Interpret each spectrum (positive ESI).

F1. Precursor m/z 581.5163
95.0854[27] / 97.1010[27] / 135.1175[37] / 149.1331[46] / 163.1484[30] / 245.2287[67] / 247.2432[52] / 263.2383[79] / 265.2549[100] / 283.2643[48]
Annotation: Tentative composition C36H69O5+. Eluted at 10.2 min.
Peaks: 283.2643 C18H35O2+ | 265.2549 C18H33O+ | 263.2383 C18H31O+ | 247.2432 C18H31+ | 245.2287 C18H29+ | 163.1484 C12H19+ | 149.1331 C11H17+ | 135.1175 C10H15+ | 97.1010 C7H13+ | 95.0854 C7H11+

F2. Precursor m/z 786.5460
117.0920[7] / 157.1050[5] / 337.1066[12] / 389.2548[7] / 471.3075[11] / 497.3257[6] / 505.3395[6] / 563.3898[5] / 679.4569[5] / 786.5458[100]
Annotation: Tentative composition C44H78NNaO7P+. This ion alone may not settle the call. Eluted at 9.7 min.

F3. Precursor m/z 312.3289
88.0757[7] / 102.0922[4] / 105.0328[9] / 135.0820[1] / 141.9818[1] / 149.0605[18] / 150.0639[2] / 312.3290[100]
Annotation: The ion is C20H42NO+. This scan alone may not settle the call. Eluted at 9.1 min.

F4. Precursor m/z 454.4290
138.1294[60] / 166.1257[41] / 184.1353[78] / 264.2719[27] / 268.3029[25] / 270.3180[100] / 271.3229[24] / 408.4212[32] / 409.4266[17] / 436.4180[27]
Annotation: [M+H]+ of C28H55NO3; a weak lead is 10-(octadecylamino)-10-oxodecanoic acid, CCCCCCCCCCCCCCCCCCNC(=O)CCCCCCCCC(=O)O or something close to it. Class: Fatty Acyls. Eluted at 9.2 min.
Structure candidates for C28H55NO3 [M+H]+, most likely first: 68% 10-(octadecylamino)-10-oxodecanoic acid, CCCCCCCCCCCCCCCCCCNC(=O)CCCCCCCCC(=O)O | 32% none of these
Peaks: 436.4180 C28H54NO2+ loss of H2O | 408.4212 C27H54NO+ loss of CH2O2 | 270.3180 C18H40N+ loss of C10H16O3 | 268.3029 C18H38N+ loss of C10H18O3 | 264.2719 C18H34N+ loss of C10H22O3 | 184.1353 C10H18NO2+ | 138.1294 C9H16N+

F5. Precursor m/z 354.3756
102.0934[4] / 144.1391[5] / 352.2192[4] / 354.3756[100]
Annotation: Likely formula C23H47NO ([M+H]+, ion C23H48NO+). Class: Fatty Acyls. This scan alone may not settle the call. Eluted at 10.1 min.
Structure candidates for C23H47NO [M+H]+, most likely first: 6% N-undecyldodecanamide, CCCCCCCCCCCNC(=O)CCCCCCCCCCC | 5% N-methyldocosanamide, CCCCCCCCCCCCCCCCCCCCCC(=O)NC | 89% none of these
Peaks: 354.3756 C23H48NO+ precursor | 144.1391 C8H18NO+ | 102.0934 C5H12NO+

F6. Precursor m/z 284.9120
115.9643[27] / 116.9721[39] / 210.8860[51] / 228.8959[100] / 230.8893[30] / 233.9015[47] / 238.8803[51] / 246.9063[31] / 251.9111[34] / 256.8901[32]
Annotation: Reads as inorganic or metal-containing ion. Eluted at 10.9 min.

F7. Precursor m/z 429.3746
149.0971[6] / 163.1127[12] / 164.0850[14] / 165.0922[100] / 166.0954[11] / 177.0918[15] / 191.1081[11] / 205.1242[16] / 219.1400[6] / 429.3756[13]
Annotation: Likely formula C29H48O2 ([M+H]+, ion C29H49O2+). Class: Prenol lipids. Eluted at 10.6 min.
Structure candidates for C29H48O2 [M+H]+, most likely first: 30% C=C(C)CCCC(C)CCCC(C)CCCC1(C)CCc2c(C)c(O)c(C)c(C)c2O1 | 3% C=C(C)C(CCC(C)CCCC(C)C)CCC1(C)CCc2c(C)c(O)c(C)c(C)c2O1 | 67% none of these
Peaks: 429.3756 C29H49O2+ precursor | 219.1400 C14H19O2+ | 205.1242 C13H17O2+ | 191.1081 C12H15O2+ | 177.0918 C11H13O2+ | 165.0922 C10H13O2+ | 163.1127 C11H15O+ | 149.0971 C10H13O+

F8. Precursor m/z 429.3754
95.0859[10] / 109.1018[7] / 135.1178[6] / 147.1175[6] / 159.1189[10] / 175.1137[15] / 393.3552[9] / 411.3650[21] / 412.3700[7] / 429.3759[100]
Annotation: [M+H]+ of C29H48O2; a weak lead is CCC(CCC(C)C1CCC2C3C(=O)C=C4CC(O)CCC4(C)C3CCC12C)C(C)C or something close to it. Class: Steroids and steroid derivatives. Eluted at 9.4 min.
Structure candidates for C29H48O2 [M+H]+, most likely first: 24% CCC(CCC(C)C1CCC2C3C(=O)C=C4CC(O)CCC4(C)C3CCC12C)C(C)C | 10% 6alpha-hydroxystigmast-4-en-3-one, CCC(CCC(C)C1CCC2C3CC(O)C4=CC(=O)CCC4(C)C3CCC12C)C(C)C | 5% CCC(CCC(C)C1CCC2C3C(C=O)=C4CC(O)CCC4(C)C3CCC12C)C(C)C | 61% none of these
Peaks: 429.3759 C29H49O2+ precursor | 411.3650 C29H47O+ loss of H2O | 393.3552 C29H45+ loss of 2 H2O | 175.1137 C12H15O+ | 159.1189 C12H15+ | 147.1175 C11H15+ | 135.1178 C10H15+ | 109.1018 C8H13+ | 95.0859 C7H11+

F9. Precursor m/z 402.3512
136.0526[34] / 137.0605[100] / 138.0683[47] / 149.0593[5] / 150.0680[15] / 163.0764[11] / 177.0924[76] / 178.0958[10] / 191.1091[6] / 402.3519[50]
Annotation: Formula candidates: C25H44N3O+ (score 0.20, explains 86%). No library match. Eluted at 10.1 min.

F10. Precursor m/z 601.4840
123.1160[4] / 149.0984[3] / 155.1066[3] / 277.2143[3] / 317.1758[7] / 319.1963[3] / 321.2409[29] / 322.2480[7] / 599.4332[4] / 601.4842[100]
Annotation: Tentative composition C36H66NaO5+. This scan alone may not settle the call. Eluted at 9.8 min.
Peaks: 601.4842 C36H66NaO5+ precursor | 277.2143 C16H30NaO2+ | 149.0984 C10H13O+

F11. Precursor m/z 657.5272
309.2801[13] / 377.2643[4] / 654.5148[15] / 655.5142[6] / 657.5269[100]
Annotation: Tentative composition C36H74NaO8+. This ion alone may not settle the call. Eluted at 10.6 min.

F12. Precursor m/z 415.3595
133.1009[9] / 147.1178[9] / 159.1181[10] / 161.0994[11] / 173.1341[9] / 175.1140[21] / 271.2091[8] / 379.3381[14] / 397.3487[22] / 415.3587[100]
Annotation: Likely formula C28H46O2 ([M+H]+, ion C28H47O2+). This scan alone may not settle the call. Eluted at 9.2 min.
Structure candidates for C28H46O2 [M+H]+, most likely first: 21% CC(C)C(C)CCC(C)C1CCC2C3C(C=O)=C4CC(O)CCC4(C)C3CCC12C | 20% C=C1C(=CC=C2CCCC3(C)C2CCC3C(C)CCC(C)C(C)C)CC(O)CC1O | 5% CCC(CCCC1CCC2C3C(=O)C=C4CC(O)CCC4(C)C3CCC12C)C(C)C | 4% CC(CCCC(C)(C)C)C1CCC2C3C(=O)C=C4CC(O)CCC4(C)C3CCC12C | 3% 7-Ketocampesterol, CC(C)C(C)CCC(C)C1CCC2C3C(=O)C=C4CC(O)CCC4(C)C3CCC12C | 47% none of these
Peaks: 415.3587 C28H47O2+ precursor | 397.3487 C28H45O+ loss of H2O | 379.3381 C28H43+ loss of 2 H2O | 271.2091 C19H27O+ loss of C9H20O | 175.1140 C12H15O+ | 173.1341 C13H17+ | 159.1181 C12H15+ | 147.1178 C11H15+ | 133.1009 C10H13+

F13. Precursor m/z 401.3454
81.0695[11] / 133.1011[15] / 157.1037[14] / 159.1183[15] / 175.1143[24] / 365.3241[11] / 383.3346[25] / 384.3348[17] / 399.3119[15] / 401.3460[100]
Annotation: [M+H]+ of C27H44O2; a weak lead is 7-Oxocholesterol, CC(C)CCCC(C)C1CCC2C3C(=O)C=C4CC(O)CCC4(C)C3CCC12C or something close to it. Class: Steroids and steroid derivatives. Eluted at 8.9 min.
Structure candidates for C27H44O2 [M+H]+, most likely first: 35% 7-Oxocholesterol, CC(C)CCCC(C)C1CCC2C3C(=O)C=C4CC(O)CCC4(C)C3CCC12C | 11% CC(C)CCCC(C)C1CCC2C3C=CC45OC4C(O)CCC5(C)C3CCC12C | 6% CC(C)CCCC(C)C1CCC2C3C(O)CC4=CCC(=O)CC4(C)C3CCC12C | 6% alfacalcidol, C=C1C(=CC=C2CCCC3(C)C2CCC3C(C)CCCC(C)C)CC(O)CC1O | 6% CC(C)CCCC(C)C1CCC2C3C(=O)C=C4CCCC(O)C4(C)C3CCC12C | 36% none of these
Peaks: 401.3460 C27H45O2+ precursor | 383.3346 C27H43O+ loss of H2O | 365.3241 C27H41+ loss of 2 H2O | 175.1143 C12H15O+ | 159.1183 C12H15+ | 133.1011 C10H13+ | 81.0695 C6H9+

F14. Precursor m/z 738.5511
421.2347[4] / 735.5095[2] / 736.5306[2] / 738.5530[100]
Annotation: Tentatively the lipid HexCer 34:1;O3 (C40H77NO9, [M+Na]+). This ion alone may not settle the call. Eluted at 9.8 min.

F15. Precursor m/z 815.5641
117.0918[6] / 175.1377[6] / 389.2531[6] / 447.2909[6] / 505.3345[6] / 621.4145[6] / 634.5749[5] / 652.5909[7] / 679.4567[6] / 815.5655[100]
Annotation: Tentative composition C46H81NaO8P+. This ion alone may not settle the call. Eluted at 9.9 min.
Peaks: 815.5655 C46H81NaO8P+ precursor | 117.0918 C6H13O2+

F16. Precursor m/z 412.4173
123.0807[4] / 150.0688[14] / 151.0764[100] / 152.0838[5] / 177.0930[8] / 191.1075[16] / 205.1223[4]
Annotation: Formula candidates: C26H54NO2+ (score 0.73, explains 89%). If right, neutral C26H53NO2, [M+H]+. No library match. Eluted at 10.4 min.

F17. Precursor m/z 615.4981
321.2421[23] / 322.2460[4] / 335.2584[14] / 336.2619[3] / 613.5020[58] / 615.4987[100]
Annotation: Tentative composition C37H68NaO5+. This ion alone may not settle the call. Eluted at 10.6 min.

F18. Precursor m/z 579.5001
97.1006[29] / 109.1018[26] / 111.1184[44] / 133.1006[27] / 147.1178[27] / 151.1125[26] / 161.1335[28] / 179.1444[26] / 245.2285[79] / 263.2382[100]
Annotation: Tentative composition C36H67O5+. Eluted at 9.8 min.
Structure candidates for C36H66O5 [M+H]+, most likely first: 16% CCCCCCC(O)CC=CCCCCCCCC(=O)OC(CC=CCCCCCCCC(=O)O)CCCCCC | 7% CCCCCCC(O)CC=CCCCCCCCC(=O)OC(=O)CCCCCCCC=CCC(O)CCCCCC | 5% CCCCCCC(CC=CCCCCCCCC(=O)O)OC(CC=CCCCCCCCC(=O)O)CCCCCC | 3% 10-[(Z)-10-hydroxyoctadec-12-enoyl]oxyoctadec-12-enoic acid, CCCCCC=CCC(O)CCCCCCCCC(=O)OC(CC=CCCCCC)CCCCCCCCC(=O)O | 69% none of these
Peaks: 263.2382 C18H31O+ | 245.2285 C18H29+ | 179.1444 C12H19O+ | 161.1335 C12H17+ | 151.1125 C10H15O+ | 147.1178 C11H15+ | 133.1006 C10H13+ | 111.1184 C8H15+ | 109.1018 C8H13+ | 97.1006 C7H13+

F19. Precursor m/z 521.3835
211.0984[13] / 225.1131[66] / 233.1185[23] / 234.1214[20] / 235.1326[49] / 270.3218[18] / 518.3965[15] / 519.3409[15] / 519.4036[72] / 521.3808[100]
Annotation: Tentative composition C29H54NaO6+. This scan alone may not settle the call. Eluted at 9.7 min.
Peaks: 521.3808 C29H54NaO6+ precursor | 211.0984 C11H15O4+

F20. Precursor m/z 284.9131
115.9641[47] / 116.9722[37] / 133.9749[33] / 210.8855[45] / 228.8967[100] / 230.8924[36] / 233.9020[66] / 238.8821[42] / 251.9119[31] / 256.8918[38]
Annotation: Reads as inorganic or metal-containing ion. Eluted at 10.3 min.

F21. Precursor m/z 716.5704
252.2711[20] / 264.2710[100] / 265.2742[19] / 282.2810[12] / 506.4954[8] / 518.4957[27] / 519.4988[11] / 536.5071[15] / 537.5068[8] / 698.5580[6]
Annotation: Probably HexCer 34:1;O3, C40H77NO9, as [M+H]+. Eluted at 9.8 min.
Peaks: 698.5580 C40H76NO8+ loss of H2O | 537.5068 C38H65O+ loss of C2H13NO8 | 536.5071 C34H66NO3+ loss of C6H12O6 | 518.4957 C34H64NO2+ loss of C6H14O7 | 506.4954 C33H64NO2+ | 282.2810 C18H36NO+ | 264.2710 C18H34N+ | 252.2711 C17H34N+

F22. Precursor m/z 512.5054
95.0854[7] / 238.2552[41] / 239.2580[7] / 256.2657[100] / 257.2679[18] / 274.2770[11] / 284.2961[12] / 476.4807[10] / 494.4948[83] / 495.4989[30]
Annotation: Likely formula C32H65NO3 ([M+H]+, ion C32H66NO3+). Class: Sphingolipids. Eluted at 10.5 min.
Peaks: 494.4948 C32H64NO2+ loss of H2O | 476.4807 C32H62NO+ loss of 2 H2O | 284.2961 C18H38NO+ | 274.2770 C16H36NO2+ | 256.2657 C16H34NO+ | 238.2552 C16H32N+ | 95.0854 C7H11+

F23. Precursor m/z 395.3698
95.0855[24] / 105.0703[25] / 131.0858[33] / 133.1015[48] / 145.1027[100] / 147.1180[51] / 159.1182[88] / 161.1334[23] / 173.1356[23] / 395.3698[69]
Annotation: Likely formula C29H50O2 ([M+H-2H2O]+, ion C29H47+). Class: Steroids and steroid derivatives. Eluted at 9.2 min.
Peaks: 395.3698 C29H47+ precursor | 161.1334 C12H17+ | 159.1182 C12H15+ | 147.1180 C11H15+ | 145.1027 C11H13+ | 133.1015 C10H13+ | 131.0858 C10H11+ | 105.0703 C8H9+ | 95.0855 C7H11+

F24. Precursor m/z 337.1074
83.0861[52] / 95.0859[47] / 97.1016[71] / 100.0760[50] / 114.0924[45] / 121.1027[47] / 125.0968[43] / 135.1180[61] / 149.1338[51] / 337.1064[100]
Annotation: Tentative composition C18H18NaO5+. This scan alone may not settle the call. Eluted at 9.2 min.

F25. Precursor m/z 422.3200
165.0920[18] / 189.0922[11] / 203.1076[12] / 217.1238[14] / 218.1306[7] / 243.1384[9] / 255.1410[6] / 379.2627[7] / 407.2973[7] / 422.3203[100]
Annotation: Formula candidates: C27H40N3O+ (score 0.18, explains 91%). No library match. Eluted at 10.1 min.

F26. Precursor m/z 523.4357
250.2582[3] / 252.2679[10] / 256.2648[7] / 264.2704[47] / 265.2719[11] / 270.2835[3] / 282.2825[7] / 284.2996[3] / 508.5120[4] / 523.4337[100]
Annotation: The ion is C30H60NaO5+. This ion alone may not settle the call. Eluted at 10.7 min.

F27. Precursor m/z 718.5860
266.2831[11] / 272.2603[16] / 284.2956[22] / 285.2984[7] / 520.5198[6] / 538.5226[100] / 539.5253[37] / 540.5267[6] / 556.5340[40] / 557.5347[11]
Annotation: Tentatively the lipid HexCer 34:0;O3 (C40H79NO9, [M+H]+). Eluted at 10.0 min.
Peaks: 556.5340 C34H70NO4+ loss of C6H10O5 | 538.5226 C34H68NO3+ loss of C6H12O6 | 284.2956 C18H38NO+ | 272.2603 C16H34NO2+ | 266.2831 C18H36N+

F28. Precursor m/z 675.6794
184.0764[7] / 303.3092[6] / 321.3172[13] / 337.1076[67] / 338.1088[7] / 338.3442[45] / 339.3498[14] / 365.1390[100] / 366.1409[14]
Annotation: The ion is C44H87N2O2+. Eluted at 9.2 min.

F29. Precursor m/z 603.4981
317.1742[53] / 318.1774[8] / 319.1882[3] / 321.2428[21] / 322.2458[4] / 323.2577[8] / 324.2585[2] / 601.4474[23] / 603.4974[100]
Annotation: Tentative composition C36H68NaO5+. Eluted at 10.2 min.
Structure candidates for C36H68O5 [M+Na]+, most likely first: 9% [(Z,12R)-12-hydroxyoctadec-9-enoyl] 12-hydroxyoctadecanoate, CCCCCCC(O)CC=CCCCCCCCC(=O)OC(=O)CCCCCCCCCCC(O)CCCCCC | 8% 10-[(E)-17-carboxyheptadec-6-en-9-yl]oxyoctadecanoic acid, CCCCCC=CCC(CCCCCCCCC(=O)O)OC(CCCCCCCC)CCCCCCCCC(=O)O | 7% 12-(12-hydroxyoctadecanoyloxy)octadec-9-enoic acid, CCCCCCC(O)CCCCCCCCCCC(=O)OC(CC=CCCCCCCCC(=O)O)CCCCCC | 76% none of these
Peaks: 603.4974 C36H68NaO5+ precursor | 319.1882 C17H28NaO4+

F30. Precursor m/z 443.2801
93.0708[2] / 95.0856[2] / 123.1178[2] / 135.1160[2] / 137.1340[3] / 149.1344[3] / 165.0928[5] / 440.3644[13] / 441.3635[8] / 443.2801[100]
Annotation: By mass alone: 149.1344 C11H17+, 137.1340 C10H17+, 123.1178 C9H15+, 93.0708 C7H9+. Formula: undetermined. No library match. Eluted at 9.1 min.

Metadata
Sample origin: Homo sapiens
Acquired on: maXis
Preparation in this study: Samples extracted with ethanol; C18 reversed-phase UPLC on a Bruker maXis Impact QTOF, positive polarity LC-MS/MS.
Method: C18 RP-UPLC maXis Impact positive mode
Clinical group: healthy late preterm infant
Material: feces
MassIVE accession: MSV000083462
